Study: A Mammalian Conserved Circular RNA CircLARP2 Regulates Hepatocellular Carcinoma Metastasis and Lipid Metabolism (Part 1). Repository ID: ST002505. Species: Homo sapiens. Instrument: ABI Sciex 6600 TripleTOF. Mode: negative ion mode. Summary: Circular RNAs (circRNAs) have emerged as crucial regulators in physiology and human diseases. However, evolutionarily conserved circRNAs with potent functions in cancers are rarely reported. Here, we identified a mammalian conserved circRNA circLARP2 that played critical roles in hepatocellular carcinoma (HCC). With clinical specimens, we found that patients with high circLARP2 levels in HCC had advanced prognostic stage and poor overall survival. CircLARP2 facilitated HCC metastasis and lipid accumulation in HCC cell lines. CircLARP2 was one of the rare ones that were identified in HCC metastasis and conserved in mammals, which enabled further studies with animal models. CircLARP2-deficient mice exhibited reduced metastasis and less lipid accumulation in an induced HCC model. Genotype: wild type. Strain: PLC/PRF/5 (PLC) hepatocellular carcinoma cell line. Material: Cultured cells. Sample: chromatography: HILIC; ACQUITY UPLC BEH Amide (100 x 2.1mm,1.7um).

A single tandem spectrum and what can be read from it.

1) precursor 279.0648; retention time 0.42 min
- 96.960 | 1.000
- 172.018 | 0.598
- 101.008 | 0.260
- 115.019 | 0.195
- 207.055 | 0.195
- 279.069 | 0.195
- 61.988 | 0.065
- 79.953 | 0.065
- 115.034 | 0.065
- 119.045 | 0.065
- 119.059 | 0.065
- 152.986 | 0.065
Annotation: Ranked ion formulas (unconfirmed): C9H15N2O6S- (score 0.14, explains 74%). The spectrum may be mixed.
